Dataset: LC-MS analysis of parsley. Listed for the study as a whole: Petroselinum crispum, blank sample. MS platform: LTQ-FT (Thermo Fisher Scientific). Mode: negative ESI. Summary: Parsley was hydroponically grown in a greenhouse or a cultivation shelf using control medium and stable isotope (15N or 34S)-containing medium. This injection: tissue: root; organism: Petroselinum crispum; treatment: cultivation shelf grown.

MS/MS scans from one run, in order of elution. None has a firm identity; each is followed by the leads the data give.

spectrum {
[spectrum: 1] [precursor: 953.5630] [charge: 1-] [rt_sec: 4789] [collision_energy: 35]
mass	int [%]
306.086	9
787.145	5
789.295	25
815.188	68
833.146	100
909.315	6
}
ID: The ion is C46H87N2O14P2-. This ion alone may not settle the call. Much of the strong signal is not assigned to this ion.

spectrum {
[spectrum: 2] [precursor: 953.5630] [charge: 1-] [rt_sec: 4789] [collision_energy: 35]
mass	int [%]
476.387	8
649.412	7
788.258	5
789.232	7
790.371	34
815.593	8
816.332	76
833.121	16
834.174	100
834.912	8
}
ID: The ion is C46H87N2O14P2-. This ion alone may not settle the call. Much of the strong signal is not assigned to this ion.

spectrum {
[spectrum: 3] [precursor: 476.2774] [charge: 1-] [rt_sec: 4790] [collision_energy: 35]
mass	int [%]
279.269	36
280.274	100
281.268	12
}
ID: The ion is C23H43NO7P-. This scan alone may not settle the call.

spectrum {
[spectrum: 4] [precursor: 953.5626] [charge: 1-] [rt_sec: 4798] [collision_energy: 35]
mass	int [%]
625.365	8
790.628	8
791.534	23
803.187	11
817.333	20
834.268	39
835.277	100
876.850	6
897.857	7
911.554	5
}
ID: Best ion formula, uncertain: C46H87N2O14P2-. This ion alone may not settle the call. Much of the strong signal is not assigned to this ion.

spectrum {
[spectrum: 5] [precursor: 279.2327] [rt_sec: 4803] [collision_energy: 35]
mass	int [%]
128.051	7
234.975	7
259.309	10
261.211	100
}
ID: Best ion formula, uncertain: C18H31O2-. Much of the strong signal is not assigned to this ion.

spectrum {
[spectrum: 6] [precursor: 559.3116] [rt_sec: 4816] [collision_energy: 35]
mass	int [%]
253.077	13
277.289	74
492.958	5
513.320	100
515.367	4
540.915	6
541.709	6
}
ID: Best ion formula, uncertain: C28H47O11-. This scan alone may not settle the call. Much of the strong signal is not assigned to this ion.

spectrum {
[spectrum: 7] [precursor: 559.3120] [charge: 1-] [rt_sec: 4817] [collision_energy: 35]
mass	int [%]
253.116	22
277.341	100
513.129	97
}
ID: Best ion formula, uncertain: C28H47O11-. This scan alone may not settle the call. Much of the strong signal is not assigned to this ion.

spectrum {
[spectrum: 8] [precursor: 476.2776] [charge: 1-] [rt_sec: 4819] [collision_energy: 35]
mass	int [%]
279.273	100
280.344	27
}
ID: Best ion formula, uncertain: C23H43NO7P-.

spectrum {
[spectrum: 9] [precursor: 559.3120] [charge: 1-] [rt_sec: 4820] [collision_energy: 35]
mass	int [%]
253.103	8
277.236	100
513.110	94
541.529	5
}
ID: Best ion formula, uncertain: C28H47O11-. This scan alone may not settle the call. Much of the strong signal is not assigned to this ion.

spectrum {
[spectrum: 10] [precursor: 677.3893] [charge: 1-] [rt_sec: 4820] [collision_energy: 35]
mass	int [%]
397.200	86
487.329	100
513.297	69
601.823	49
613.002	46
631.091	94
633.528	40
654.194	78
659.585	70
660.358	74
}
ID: No formula scored well. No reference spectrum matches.

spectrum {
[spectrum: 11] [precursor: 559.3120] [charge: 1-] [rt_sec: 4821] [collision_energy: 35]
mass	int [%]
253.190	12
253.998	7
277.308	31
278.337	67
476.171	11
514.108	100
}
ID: Best ion formula, uncertain: C28H47O11-. This scan alone may not settle the call. Much of the strong signal is not assigned to this ion.

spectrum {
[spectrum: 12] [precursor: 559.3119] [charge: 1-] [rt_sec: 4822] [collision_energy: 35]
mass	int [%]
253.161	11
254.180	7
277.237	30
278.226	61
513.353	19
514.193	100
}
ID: Best ion formula, uncertain: C28H47O11-. This scan alone may not settle the call. Much of the strong signal is not assigned to this ion.

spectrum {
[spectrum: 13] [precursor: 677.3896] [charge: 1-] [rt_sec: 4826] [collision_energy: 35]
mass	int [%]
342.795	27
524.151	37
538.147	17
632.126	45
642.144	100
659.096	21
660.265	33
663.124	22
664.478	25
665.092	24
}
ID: Best ion formula, uncertain: C37H57O11-. Much of the strong signal is not assigned to this ion.

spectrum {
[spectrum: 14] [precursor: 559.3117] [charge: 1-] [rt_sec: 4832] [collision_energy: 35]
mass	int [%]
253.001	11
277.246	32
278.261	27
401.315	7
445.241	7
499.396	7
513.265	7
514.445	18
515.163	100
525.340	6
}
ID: Best ion formula, uncertain: C28H47O11-. This scan alone may not settle the call. Much of the strong signal is not assigned to this ion.

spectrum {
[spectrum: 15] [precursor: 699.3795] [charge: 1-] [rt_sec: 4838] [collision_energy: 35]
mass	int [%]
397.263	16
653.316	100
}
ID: Candidate ion formulas, none certain: C45H51N2O5-, score 0.19. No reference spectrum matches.

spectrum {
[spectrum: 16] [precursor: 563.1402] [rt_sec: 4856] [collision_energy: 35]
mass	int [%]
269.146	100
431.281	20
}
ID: Candidate ion formulas, none certain: C19H32O17P-, score 0.16. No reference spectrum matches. The spectrum may be mixed.

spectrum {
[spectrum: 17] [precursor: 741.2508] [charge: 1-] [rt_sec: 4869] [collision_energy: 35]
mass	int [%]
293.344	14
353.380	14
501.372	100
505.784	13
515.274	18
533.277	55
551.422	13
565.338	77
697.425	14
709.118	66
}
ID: Best ion formula, uncertain: C38H41N6O6S2-. This scan alone may not settle the call. Much of the strong signal is not assigned to this ion.

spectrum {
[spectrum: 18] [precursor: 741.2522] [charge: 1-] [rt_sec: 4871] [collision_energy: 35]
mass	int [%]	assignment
309.259	15	C23H33-
341.307	11
353.152	24
417.420	7
501.256	100
515.409	13
533.228	19
551.387	9
565.311	41
709.235	30
}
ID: Likely CN(CCCn1nnc2cc(CNCC(O)c3ccc(O)c4[nH]c(=O)ccc34)ccc21)C1CCC(OC(=O)C(O)(c2cccs2)c2cccs2)CC1 (C38H42N6O6S2, [M-H]-).
Possible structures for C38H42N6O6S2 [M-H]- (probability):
  CN(CCCn1nnc2cc(CNCC(O)c3ccc(O)c4[nH]c(=O)ccc34)ccc21)C1CCC(OC(=O)C(O)(c2cccs2)c2cccs2)CC1: 73%
  other: 27%

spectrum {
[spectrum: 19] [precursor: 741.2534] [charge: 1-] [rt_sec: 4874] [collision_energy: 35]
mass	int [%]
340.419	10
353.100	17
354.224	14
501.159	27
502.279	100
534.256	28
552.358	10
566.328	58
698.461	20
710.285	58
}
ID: Best ion formula, uncertain: C38H41N6O6S2-. This scan alone may not settle the call.

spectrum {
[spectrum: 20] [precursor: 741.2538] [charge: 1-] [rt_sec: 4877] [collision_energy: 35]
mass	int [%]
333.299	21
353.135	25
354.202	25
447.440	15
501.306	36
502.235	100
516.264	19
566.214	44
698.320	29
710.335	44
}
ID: [M-H]- of C38H42N6O6S2; best candidate, uncertain: CN(CCCn1nnc2cc(CNCC(O)c3ccc(O)c4[nH]c(=O)ccc34)ccc21)C1CCC(OC(=O)C(O)(c2cccs2)c2cccs2)CC1. This scan alone may not settle the call.
Possible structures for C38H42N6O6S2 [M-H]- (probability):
  CN(CCCn1nnc2cc(CNCC(O)c3ccc(O)c4[nH]c(=O)ccc34)ccc21)C1CCC(OC(=O)C(O)(c2cccs2)c2cccs2)CC1: 68%
  other: 32%

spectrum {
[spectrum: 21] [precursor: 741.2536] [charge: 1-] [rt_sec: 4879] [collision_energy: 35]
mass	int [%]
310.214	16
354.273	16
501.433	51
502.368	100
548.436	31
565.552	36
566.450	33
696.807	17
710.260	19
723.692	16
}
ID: Best ion formula, uncertain: C38H41N6O6S2-. This scan alone may not settle the call. Much of the strong signal is not assigned to this ion.

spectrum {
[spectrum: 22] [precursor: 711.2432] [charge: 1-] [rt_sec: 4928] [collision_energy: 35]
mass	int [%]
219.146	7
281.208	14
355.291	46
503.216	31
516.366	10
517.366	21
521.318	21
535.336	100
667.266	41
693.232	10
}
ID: Best ion formula, uncertain: C40H39O12-. This scan alone may not settle the call. Much of the strong signal is not assigned to this ion.

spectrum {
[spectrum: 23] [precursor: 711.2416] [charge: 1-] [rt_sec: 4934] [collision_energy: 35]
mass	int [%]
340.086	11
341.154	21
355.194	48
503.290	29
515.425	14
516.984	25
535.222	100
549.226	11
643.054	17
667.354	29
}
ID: Best ion formula, uncertain: C40H39O12-. This scan alone may not settle the call.

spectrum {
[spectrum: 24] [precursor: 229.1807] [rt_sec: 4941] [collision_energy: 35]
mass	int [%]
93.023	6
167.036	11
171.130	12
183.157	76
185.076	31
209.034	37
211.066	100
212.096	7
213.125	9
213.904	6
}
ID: Best ion formula, uncertain: C13H25O3-. Much of the strong signal is not assigned to this ion.

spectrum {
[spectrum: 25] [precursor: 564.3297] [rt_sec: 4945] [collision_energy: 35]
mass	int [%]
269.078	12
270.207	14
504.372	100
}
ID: Best ion formula, uncertain: C27H51NO9P-. This ion alone may not settle the call. Much of the strong signal is not assigned to this ion.

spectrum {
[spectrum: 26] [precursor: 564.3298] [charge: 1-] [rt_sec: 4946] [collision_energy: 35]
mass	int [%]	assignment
269.120	7
270.241	6
504.312	100	C25H47NO7P- loss of C2H4O2
}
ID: Best ion formula, uncertain: C27H51NO9P-. This ion alone may not settle the call.

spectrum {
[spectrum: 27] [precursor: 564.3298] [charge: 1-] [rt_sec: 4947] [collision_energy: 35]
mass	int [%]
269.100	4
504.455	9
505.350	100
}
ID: Best ion formula, uncertain: C27H51NO9P-. This ion alone may not settle the call. Much of the strong signal is not assigned to this ion.

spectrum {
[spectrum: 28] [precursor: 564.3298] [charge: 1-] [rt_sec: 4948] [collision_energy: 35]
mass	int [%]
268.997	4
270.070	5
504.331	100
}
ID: Best ion formula, uncertain: C27H51NO9P-. This ion alone may not settle the call.

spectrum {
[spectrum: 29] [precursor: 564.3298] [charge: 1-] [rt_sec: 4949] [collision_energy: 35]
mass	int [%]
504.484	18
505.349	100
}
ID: Best ion formula, uncertain: C27H51NO9P-. This ion alone may not settle the call. Much of the strong signal is not assigned to this ion.

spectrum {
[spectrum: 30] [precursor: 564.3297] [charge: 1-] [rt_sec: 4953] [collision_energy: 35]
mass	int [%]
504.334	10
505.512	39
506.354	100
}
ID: Best ion formula, uncertain: C27H51NO9P-. This ion alone may not settle the call. Much of the strong signal is not assigned to this ion.
